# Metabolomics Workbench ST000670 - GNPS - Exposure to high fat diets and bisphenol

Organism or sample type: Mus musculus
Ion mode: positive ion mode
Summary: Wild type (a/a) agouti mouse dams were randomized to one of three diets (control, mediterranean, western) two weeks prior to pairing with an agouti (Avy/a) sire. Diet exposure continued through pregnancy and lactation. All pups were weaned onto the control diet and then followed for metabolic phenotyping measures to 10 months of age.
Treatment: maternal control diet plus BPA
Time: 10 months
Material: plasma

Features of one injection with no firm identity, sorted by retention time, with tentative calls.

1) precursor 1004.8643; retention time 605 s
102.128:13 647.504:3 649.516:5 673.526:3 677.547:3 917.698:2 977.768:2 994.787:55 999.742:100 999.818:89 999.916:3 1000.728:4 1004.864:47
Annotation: Ion formula probably C65H114NO6+. Much of the strong signal is not assigned to this ion.

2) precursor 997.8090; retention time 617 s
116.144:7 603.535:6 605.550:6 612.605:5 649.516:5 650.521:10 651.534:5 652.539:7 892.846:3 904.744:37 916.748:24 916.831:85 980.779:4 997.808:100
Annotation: Ion formula probably C65H106NO6+. What was isolated is the M+1 isotope of that ion.

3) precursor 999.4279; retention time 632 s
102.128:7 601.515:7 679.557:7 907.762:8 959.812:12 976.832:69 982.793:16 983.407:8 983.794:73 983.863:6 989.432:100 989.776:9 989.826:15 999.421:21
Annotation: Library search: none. Formula: undetermined. By mass alone: 102.128 C6H16N+.

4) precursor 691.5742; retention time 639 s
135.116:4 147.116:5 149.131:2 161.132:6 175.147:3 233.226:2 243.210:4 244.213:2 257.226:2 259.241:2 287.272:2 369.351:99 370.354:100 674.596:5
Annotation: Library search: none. Formula candidates: C38H80N2O6P+ (score 0.32, explains 89%). By mass alone: 161.132 C12H17+, 147.116 C11H15+.

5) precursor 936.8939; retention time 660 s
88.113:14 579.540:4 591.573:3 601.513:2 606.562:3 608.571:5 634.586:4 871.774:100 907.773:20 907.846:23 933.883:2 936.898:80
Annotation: Ion formula probably C59H118NO6+. This scan alone may not settle the call.

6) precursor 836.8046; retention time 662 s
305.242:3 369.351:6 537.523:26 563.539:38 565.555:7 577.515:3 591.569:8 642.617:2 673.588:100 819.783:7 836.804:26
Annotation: The ion is C53H106NO5+.

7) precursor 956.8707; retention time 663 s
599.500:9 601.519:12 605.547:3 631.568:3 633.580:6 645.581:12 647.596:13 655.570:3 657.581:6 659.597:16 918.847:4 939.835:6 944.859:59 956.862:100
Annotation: Ion formula probably C61H114NO6+. This scan alone may not settle the call.
Fragment ions: 956.862 C61H114NO6+ precursor; 939.835 C61H111O6+ (loss of NH3); 918.847 C58H112NO6+ (loss of C3H2); 659.597 C43H79O4+; 657.581 C43H77O4+; 647.596 C42H79O4+; 645.581 C42H77O4+; 633.580 C41H77O4+; 631.568 C41H75O4+; 605.547 C39H73O4+; 601.519 C39H69O4+; 599.500 C39H67O4+

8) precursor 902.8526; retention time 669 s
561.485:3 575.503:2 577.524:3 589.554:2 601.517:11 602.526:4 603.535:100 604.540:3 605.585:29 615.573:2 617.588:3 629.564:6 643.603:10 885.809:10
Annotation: C58H112NO5+; most likely C58H108O5 as [M+NH4]+. No structure assigned. Class: Glycerolipids.
Fragment ions: 643.603 C43H79O3+; 605.585 C40H77O3+; 603.535 C39H71O4+

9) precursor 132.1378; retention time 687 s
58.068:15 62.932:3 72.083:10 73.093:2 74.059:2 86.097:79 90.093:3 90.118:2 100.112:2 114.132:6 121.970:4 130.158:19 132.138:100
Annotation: Ion formula probably C7H18NO+. This spectrum alone may not be enough to confirm it.
Fragment ions: 132.138 C7H18NO+ precursor; 86.097 C5H12N+ (loss of C2H6O)

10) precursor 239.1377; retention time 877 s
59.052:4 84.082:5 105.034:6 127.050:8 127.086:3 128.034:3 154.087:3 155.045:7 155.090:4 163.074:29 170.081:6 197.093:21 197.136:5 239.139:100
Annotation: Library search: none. Formula: undetermined. By mass alone: 155.045 C6H7N2O3+, 154.087 C8H12NO2+, 128.034 C5H6NO3+, 127.050 C5H7N2O2+, 84.082 C5H10N+. Often a marker: 84.082 (lysine or pipecolate immonium); isomers are possible.

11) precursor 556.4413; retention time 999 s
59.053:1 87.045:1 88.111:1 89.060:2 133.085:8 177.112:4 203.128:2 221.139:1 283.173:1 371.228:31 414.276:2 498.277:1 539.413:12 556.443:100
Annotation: Tentatively Octaethylene glycol monododecyl ether, CCCCCCCCCCCCOCCOCCOCCOCCOCCOCCOCCOCCO or a related isomer (C28H58O9, [M+NH4]+). Class: Organooxygen compounds.
Fragment ions: 556.443 C28H62NO9+ precursor; 539.413 C28H59O9+ (loss of NH3); 371.228 C16H35O9+ (loss of C12H27N); 203.128 C10H19O4+; 177.112 C8H17O4+; 133.085 C6H13O3+; 89.060 C4H9O2+
Chance of each structure for C28H58O9 [M+NH4]+: 0.41 Octaethylene glycol monododecyl ether, CCCCCCCCCCCCOCCOCCOCCOCCOCCOCCOCCOCCO; 0.59 not listed

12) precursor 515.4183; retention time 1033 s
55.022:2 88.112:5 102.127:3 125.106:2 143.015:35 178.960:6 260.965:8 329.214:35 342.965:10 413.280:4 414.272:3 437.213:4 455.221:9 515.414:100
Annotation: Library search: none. Formula: undetermined. By mass alone: 102.127 C6H16N+, 88.112 C5H14N+.

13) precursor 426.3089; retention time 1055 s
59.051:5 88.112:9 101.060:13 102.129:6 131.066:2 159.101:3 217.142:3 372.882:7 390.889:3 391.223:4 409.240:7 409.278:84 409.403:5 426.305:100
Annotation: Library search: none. Formula: undetermined. By mass alone: 101.060 C5H9O2+, 88.112 C5H14N+.

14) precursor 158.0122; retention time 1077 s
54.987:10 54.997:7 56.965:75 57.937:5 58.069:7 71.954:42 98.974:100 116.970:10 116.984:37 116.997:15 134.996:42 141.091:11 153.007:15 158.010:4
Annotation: Reads as inorganic or metal-containing ion.

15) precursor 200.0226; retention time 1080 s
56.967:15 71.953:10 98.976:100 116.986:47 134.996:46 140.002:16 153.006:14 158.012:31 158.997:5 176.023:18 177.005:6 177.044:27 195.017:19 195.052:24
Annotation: Likely calcium adduct ion: CaC6H10NO4+.
